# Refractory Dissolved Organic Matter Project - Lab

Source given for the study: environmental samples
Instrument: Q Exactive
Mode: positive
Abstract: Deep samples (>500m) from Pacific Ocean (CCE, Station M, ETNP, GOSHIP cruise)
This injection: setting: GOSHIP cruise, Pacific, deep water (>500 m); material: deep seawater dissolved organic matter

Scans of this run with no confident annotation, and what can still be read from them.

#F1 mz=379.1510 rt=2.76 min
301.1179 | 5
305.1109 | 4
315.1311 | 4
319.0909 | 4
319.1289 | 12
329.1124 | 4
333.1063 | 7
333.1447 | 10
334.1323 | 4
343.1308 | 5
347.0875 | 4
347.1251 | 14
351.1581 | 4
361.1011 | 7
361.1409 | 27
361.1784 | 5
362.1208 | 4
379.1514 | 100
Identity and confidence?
Likely formula C21H24O5 ([M+Na]+, ion C21H24NaO5+). This scan alone may not settle the call. Estimated probability 0.73.
Annotated peaks: 301.1179 C19H18NaO2+ | 319.1289 C19H20NaO3+ | 333.1447 C20H22NaO3+ | 347.1251 C20H20NaO4+ | 361.1409 C21H22NaO4+ | 379.1514 C21H24NaO5+ (precursor)

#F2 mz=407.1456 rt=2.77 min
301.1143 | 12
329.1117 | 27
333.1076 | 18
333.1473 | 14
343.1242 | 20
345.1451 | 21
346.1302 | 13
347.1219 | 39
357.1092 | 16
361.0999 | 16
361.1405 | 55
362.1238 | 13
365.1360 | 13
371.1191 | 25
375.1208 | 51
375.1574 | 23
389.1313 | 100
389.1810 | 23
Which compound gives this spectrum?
Precursor loses CH3NO to 362.1238, CH2O2 to 361.1405.

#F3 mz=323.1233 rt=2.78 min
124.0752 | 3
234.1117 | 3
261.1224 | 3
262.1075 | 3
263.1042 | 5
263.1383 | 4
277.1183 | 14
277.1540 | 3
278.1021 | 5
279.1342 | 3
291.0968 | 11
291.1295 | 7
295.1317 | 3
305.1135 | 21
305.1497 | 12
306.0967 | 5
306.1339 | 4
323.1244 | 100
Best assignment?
Precursor loses NH3 to 306.0967, CH4O to 291.0968, CH3NO to 278.1021, CH2O2 to 277.1183. By mass alone: 124.0752 C7H10NO+.

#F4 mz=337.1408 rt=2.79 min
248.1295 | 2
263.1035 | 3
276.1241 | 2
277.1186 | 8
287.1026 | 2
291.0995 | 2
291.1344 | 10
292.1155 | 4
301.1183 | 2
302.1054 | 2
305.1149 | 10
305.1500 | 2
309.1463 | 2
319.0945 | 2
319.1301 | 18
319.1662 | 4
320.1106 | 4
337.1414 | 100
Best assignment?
Precursor loses H2O to 319.1301, CH4O to 305.1149, CH2O2 to 291.1344, C2H4O2 to 277.1186.

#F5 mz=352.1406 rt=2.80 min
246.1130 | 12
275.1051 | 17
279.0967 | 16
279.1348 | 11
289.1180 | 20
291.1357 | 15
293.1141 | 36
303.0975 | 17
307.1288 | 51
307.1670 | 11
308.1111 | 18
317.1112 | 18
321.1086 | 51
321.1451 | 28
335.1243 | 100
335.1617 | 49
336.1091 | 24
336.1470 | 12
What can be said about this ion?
Likely metal adduct ion. Estimated probability 0.62.

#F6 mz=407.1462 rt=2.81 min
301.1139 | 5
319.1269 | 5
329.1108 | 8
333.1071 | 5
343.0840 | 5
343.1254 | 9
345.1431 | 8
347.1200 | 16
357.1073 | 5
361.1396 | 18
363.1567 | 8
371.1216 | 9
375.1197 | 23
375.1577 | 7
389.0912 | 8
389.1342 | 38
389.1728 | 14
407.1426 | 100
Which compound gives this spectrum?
Precursor loses H2O to 389.1342, CH4O to 375.1197, CO2 to 363.1567, CH2O2 to 361.1396.

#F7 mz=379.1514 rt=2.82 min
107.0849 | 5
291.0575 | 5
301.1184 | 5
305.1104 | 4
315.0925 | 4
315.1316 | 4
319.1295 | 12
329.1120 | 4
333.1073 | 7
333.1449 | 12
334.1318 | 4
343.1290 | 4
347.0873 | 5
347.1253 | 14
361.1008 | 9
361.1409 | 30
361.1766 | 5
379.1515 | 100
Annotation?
Best ion formula, uncertain: C21H24NaO5+. Estimated probability 0.63.
Annotated peaks: 107.0849 C8H11+ | 301.1184 C19H18NaO2+ | 319.1295 C19H20NaO3+ | 333.1073 C19H18NaO4+ | 333.1449 C20H22NaO3+ | 347.1253 C20H20NaO4+ | 361.1409 C21H22NaO4+ | 379.1515 C21H24NaO5+ (precursor)

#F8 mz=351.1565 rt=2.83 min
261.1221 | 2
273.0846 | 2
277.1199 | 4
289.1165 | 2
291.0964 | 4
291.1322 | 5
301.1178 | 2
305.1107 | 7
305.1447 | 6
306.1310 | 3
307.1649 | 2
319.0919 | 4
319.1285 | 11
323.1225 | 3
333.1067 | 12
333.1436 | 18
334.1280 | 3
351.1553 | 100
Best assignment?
Best ion formula, uncertain: C17H23N2O6+. Estimated probability 0.75.
Annotated peaks: 261.1221 C14H17N2O3+ | 289.1165 C15H17N2O4+ | 291.0964 C14H15N2O5+ | 291.1322 C15H19N2O4+ | 301.1178 C16H17N2O4+ | 305.1107 C15H17N2O5+ | 307.1649 C16H23N2O4+ | 319.1285 C16H19N2O5+ | 323.1225 C15H19N2O6+ | 333.1436 C17H21N2O5+ | 334.1280 C17H20NO6+ | 351.1553 C17H23N2O6+ (precursor)

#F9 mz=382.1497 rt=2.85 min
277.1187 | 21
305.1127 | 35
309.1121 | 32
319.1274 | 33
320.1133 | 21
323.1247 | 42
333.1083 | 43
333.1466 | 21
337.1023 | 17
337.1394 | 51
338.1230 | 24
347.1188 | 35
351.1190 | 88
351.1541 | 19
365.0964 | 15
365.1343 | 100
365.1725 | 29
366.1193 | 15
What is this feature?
Likely metal adduct ion. Estimated probability 0.73.

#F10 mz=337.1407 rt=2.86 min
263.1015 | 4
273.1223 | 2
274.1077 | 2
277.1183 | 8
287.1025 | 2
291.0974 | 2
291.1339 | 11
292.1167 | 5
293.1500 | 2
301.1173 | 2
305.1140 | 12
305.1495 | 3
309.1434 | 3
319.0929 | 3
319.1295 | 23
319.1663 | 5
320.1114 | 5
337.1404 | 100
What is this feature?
Precursor loses H2O to 319.1295, CH4O to 305.1140, CH2O2 to 291.1339, C2H4O2 to 277.1183.

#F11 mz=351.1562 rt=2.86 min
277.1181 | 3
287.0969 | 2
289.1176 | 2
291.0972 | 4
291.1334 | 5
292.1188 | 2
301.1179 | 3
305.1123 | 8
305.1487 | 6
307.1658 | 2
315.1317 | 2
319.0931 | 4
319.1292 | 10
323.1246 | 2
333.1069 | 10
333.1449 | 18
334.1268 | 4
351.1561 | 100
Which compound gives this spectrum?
Precursor loses H2O to 333.1449, CH4O to 319.1292, CO2 to 307.1658, C2H4O2 to 291.1334.

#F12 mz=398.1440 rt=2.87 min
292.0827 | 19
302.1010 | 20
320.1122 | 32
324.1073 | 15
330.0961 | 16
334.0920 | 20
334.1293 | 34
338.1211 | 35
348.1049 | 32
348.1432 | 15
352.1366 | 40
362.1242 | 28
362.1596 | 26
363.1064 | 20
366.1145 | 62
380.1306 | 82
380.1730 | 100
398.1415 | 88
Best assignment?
Precursor loses H2O + NH3 to 363.1064, C2H4O2 to 338.1211.

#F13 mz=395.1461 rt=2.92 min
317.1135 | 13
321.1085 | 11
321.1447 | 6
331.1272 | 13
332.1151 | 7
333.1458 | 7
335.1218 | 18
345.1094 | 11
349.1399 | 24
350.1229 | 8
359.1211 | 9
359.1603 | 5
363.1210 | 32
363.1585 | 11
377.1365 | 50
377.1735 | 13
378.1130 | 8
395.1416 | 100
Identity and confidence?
Precursor loses CH3NO to 350.1229, CH2O2 to 349.1399, C2H2O3 to 321.1447.

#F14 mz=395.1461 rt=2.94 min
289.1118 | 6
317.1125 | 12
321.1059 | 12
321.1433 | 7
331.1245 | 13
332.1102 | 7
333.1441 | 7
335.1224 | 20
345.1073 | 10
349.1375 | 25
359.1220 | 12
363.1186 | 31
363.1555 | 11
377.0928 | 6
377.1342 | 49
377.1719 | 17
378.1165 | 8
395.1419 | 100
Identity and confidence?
Precursor loses H2O to 377.1342, CH4O to 363.1186.

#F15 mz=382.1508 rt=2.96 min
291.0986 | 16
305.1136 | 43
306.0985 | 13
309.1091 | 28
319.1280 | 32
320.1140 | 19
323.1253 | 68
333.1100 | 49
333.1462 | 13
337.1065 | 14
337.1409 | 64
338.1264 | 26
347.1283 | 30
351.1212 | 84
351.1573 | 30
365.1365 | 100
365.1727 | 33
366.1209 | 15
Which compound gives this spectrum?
Likely metal adduct ion. Estimated probability 0.73.
